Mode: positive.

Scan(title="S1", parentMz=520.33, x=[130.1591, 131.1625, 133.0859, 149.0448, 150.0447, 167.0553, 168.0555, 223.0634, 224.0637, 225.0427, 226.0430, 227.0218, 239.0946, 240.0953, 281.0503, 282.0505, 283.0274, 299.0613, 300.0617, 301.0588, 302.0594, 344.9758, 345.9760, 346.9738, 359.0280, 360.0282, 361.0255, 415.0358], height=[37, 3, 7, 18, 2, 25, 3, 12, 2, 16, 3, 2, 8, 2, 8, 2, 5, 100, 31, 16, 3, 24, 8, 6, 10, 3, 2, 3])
Likely siloxane background ion. (p = 0.95). It comes off at 4408 s.

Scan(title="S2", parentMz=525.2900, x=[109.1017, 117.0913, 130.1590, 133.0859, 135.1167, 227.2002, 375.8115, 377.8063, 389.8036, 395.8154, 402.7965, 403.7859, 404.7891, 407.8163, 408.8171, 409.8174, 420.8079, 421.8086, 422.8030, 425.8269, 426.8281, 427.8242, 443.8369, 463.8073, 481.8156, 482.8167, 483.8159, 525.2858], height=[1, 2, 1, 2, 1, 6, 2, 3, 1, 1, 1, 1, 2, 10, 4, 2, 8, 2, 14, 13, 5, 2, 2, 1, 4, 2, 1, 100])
Low-mass fragments fit 130.1590 C8H20N+, 117.0913 C6H13O2+, 109.1017 C8H13+. No confident formula. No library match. It comes off at 4409 s.

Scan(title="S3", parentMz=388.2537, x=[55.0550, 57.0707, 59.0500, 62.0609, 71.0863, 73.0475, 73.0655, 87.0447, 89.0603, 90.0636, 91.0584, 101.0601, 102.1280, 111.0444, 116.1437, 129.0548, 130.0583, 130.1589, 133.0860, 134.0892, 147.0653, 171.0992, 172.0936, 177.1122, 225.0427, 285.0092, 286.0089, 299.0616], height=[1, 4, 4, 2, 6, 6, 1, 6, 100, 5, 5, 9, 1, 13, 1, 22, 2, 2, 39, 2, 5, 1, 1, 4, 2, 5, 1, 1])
Low-mass fragments fit 111.0444 C6H7O2+, 101.0601 C5H9O2+, 89.0603 C4H9O2+, 87.0447 C4H7O2+, 71.0863 C5H11+. Possible markers: 89.0603 (polyethylene glycol unit). No confident formula. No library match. It comes off at 4410 s.

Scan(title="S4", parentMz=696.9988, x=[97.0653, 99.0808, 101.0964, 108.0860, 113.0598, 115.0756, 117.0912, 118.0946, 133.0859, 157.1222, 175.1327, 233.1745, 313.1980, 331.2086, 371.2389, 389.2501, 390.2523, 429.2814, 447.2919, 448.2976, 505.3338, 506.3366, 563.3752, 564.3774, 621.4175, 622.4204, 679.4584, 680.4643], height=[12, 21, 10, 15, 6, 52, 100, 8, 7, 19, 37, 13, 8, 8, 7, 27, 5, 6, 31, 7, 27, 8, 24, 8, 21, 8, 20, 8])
Low-mass fragments fit 115.0756 C6H11O2+, 101.0964 C6H13O+, 99.0808 C6H11O+, 97.0653 C6H9O+. No confident formula. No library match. It comes off at 4412 s.

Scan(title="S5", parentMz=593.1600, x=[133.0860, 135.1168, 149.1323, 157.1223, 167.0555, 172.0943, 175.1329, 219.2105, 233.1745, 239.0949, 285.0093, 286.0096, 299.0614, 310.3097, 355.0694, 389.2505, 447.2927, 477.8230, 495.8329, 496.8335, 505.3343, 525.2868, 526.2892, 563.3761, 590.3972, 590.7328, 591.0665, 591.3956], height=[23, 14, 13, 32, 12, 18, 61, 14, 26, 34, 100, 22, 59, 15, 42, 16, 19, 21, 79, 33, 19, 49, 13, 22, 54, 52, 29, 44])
Likely siloxane background ion. A better scan would help confirm this. (p = 0.93). It comes off at 4420 s.

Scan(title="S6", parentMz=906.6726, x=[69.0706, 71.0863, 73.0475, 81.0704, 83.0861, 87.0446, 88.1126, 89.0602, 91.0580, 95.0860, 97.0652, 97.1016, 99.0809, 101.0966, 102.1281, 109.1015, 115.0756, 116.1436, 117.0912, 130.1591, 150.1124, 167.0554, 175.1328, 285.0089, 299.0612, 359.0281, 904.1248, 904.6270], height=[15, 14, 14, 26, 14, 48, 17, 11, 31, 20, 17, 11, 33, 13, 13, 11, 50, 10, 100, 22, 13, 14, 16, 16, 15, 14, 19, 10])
Low-mass fragments fit 130.1591 C8H20N+, 116.1436 C7H18N+, 115.0756 C6H11O2+, 109.1015 C8H13+, 102.1281 C6H16N+, 101.0966 C6H13O+, 99.0809 C6H11O+, 97.1016 C7H13+, 97.0652 C6H9O+, 95.0860 C7H11+, 89.0602 C4H9O2+, 88.1126 C5H14N+, 87.0446 C4H7O2+, 83.0861 C6H11+, 81.0704 C6H9+, 71.0863 C5H11+, 69.0706 C5H9+. No confident formula. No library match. It comes off at 4421 s.

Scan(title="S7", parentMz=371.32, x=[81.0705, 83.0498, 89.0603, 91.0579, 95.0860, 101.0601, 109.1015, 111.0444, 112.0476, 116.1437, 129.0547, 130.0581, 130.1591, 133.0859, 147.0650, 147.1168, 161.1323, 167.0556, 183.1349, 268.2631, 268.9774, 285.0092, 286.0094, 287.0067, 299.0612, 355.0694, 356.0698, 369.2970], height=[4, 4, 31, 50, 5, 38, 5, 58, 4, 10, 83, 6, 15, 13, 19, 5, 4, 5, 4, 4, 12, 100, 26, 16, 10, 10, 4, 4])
Likely siloxane background ion. (p = 0.95). It comes off at 4423 s.

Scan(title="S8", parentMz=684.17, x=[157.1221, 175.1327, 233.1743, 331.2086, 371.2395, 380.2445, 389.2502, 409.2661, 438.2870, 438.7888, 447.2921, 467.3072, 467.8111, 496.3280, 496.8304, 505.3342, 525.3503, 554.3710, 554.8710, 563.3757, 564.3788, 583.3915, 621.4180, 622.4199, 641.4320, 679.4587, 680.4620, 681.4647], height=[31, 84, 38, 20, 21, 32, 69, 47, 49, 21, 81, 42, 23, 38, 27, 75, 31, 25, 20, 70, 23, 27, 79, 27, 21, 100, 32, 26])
Likely siloxane background ion. A better scan would help confirm this. (p = 0.92). It comes off at 4423 s.

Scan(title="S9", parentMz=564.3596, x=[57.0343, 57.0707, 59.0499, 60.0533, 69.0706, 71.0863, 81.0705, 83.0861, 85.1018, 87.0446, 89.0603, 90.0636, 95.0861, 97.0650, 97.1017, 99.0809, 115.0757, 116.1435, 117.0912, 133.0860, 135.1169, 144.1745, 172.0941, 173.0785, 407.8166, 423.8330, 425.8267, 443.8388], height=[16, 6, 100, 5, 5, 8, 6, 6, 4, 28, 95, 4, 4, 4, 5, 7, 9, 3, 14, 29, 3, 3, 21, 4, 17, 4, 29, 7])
Low-mass fragments fit 115.0757 C6H11O2+, 99.0809 C6H11O+, 89.0603 C4H9O2+, 87.0446 C4H7O2+, 83.0861 C6H11+, 81.0705 C6H9+, 71.0863 C5H11+, 69.0706 C5H9+, 59.0499 C3H7O+, 57.0707 C4H9+, 57.0343 C3H5O+. Possible markers: 89.0603 (polyethylene glycol unit). No confident formula. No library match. It comes off at 4425 s.

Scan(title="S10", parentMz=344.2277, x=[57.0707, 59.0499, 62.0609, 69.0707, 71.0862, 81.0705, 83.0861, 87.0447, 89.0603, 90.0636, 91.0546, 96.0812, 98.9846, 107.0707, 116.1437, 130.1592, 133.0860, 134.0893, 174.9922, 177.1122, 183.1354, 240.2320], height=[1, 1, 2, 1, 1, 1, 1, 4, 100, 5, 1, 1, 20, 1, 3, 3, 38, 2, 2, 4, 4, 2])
Low-mass fragments fit 89.0603 C4H9O2+. Possible markers: 89.0603 (polyethylene glycol unit). No confident formula. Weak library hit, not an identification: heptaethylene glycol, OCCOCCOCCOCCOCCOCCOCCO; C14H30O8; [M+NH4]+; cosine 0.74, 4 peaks. It comes off at 4430 s.

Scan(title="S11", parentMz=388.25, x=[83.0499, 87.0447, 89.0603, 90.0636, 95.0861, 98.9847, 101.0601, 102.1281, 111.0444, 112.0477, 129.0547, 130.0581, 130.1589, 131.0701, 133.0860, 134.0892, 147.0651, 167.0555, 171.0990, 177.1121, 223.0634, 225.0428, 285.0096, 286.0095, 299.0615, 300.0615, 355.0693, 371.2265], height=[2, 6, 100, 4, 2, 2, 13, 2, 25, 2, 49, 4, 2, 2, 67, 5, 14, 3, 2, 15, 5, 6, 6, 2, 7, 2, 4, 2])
Low-mass fragments fit 111.0444 C6H7O2+, 101.0601 C5H9O2+, 89.0603 C4H9O2+, 87.0447 C4H7O2+. Possible markers: 89.0603 (polyethylene glycol unit). No confident formula. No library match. It comes off at 4432 s.

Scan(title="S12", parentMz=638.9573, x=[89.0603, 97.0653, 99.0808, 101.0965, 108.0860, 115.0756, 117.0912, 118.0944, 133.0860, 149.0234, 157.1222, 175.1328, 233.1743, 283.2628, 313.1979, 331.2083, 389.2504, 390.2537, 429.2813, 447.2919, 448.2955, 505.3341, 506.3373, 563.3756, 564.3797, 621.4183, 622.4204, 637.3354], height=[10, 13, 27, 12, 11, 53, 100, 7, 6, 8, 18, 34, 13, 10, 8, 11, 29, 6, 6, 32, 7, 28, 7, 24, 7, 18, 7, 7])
Low-mass fragments fit 115.0756 C6H11O2+, 101.0965 C6H13O+, 99.0808 C6H11O+, 97.0653 C6H9O+, 89.0603 C4H9O2+. No confident formula. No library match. It comes off at 4433 s.

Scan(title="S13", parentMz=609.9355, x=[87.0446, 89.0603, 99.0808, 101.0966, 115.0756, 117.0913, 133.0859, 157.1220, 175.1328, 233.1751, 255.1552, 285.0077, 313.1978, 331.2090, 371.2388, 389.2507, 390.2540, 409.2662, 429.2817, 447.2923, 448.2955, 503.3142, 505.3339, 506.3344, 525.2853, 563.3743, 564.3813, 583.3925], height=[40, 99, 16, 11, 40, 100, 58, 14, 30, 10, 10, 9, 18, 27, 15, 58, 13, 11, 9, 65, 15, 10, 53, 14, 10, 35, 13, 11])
Low-mass fragments fit 117.0913 C6H13O2+, 115.0756 C6H11O2+, 101.0966 C6H13O+, 99.0808 C6H11O+, 89.0603 C4H9O2+, 87.0446 C4H7O2+. Possible markers: 89.0603 (polyethylene glycol unit). No confident formula. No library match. It comes off at 4436 s.

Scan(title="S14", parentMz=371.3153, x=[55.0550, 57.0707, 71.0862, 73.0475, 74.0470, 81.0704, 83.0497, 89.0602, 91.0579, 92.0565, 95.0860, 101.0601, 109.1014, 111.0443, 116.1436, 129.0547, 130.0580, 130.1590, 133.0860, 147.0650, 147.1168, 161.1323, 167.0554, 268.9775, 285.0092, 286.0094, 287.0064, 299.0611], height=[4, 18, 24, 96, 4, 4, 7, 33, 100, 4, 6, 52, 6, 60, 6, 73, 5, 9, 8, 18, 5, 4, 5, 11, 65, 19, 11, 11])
Low-mass fragments fit 130.1590 C8H20N+, 116.1436 C7H18N+, 111.0443 C6H7O2+, 109.1014 C8H13+, 101.0601 C5H9O2+, 95.0860 C7H11+, 89.0602 C4H9O2+, 83.0497 C5H7O+, 71.0862 C5H11+, 57.0707 C4H9+. Possible markers: 89.0602 (polyethylene glycol unit). No confident formula. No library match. It comes off at 4437 s.

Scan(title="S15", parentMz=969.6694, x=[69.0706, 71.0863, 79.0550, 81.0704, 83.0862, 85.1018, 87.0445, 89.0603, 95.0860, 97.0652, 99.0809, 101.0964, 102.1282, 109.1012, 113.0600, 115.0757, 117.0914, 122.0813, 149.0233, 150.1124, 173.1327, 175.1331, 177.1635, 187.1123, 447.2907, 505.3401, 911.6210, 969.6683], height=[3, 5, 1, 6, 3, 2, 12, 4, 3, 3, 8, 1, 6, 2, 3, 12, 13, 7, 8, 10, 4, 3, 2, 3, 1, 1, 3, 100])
Low-mass fragments fit 173.1327 C13H17+, 150.1124 C6H16NO3+, 122.0813 C4H12NO3+, 117.0914 C6H13O2+, 115.0757 C6H11O2+, 113.0600 C6H9O2+, 109.1012 C8H13+, 102.1282 C6H16N+, 101.0964 C6H13O+, 99.0809 C6H11O+, 97.0652 C6H9O+, 95.0860 C7H11+, 89.0603 C4H9O2+, 87.0445 C4H7O2+, 85.1018 C6H13+, 83.0862 C6H11+, 81.0704 C6H9+, 79.0550 C6H7+, 71.0863 C5H11+, 69.0706 C5H9+. Possible markers: 89.0603 (polyethylene glycol unit). No confident formula. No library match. It comes off at 4442 s.

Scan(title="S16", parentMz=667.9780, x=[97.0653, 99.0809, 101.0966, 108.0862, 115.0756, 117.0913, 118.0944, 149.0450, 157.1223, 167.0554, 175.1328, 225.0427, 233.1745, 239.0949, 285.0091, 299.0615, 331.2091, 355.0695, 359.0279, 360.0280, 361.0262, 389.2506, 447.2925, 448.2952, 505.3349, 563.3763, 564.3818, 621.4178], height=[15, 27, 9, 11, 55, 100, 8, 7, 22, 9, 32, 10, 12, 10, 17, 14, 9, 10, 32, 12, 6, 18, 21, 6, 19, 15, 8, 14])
Low-mass fragments fit 117.0913 C6H13O2+, 115.0756 C6H11O2+, 101.0966 C6H13O+, 99.0809 C6H11O+, 97.0653 C6H9O+. No confident formula. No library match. It comes off at 4444 s.

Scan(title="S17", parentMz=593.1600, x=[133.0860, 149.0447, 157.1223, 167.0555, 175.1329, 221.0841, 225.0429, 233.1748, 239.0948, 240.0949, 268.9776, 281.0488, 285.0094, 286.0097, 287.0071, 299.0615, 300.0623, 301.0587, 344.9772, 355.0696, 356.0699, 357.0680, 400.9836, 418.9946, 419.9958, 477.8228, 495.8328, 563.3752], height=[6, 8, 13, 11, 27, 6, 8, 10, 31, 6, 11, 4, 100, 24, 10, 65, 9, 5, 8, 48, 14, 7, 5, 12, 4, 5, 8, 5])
Likely siloxane background ion. (p = 0.95). It comes off at 4444 s.

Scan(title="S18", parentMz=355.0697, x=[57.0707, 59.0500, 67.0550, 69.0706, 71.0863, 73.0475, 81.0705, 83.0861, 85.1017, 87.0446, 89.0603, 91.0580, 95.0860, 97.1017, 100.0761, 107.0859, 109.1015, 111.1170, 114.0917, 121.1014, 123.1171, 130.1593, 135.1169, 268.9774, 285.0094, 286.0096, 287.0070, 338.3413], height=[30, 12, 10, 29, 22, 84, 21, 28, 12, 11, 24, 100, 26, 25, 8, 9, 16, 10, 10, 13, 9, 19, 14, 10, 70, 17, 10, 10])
Low-mass fragments fit 135.1169 C10H15+, 130.1593 C8H20N+, 123.1171 C9H15+, 121.1014 C9H13+, 114.0917 C6H12NO+, 111.1170 C8H15+, 109.1015 C8H13+, 107.0859 C8H11+, 100.0761 C5H10NO+, 97.1017 C7H13+, 95.0860 C7H11+, 89.0603 C4H9O2+, 87.0446 C4H7O2+, 85.1017 C6H13+, 83.0861 C6H11+, 81.0705 C6H9+, 71.0863 C5H11+, 69.0706 C5H9+, 67.0550 C5H7+, 59.0500 C3H7O+, 57.0707 C4H9+. Possible markers: 89.0603 (polyethylene glycol unit). No confident formula. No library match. It comes off at 4444 s.

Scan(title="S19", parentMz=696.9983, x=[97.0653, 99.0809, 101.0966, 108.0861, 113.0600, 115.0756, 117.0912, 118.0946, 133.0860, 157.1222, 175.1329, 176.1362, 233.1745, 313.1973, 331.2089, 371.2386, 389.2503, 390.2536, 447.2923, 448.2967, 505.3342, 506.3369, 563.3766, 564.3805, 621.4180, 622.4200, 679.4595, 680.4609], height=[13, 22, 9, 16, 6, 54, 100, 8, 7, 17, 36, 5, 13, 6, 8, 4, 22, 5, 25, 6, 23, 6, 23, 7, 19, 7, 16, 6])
Low-mass fragments fit 117.0912 C6H13O2+, 115.0756 C6H11O2+, 113.0600 C6H9O2+, 101.0966 C6H13O+, 99.0809 C6H11O+, 97.0653 C6H9O+. No confident formula. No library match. It comes off at 4445 s.

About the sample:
Organism: Theonella swinhoei
Mass spectrometer: Q Exactive
Preparation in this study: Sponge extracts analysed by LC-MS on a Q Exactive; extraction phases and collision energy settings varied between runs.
Dataset: Theonella swinhoei (white chemotype)
Repository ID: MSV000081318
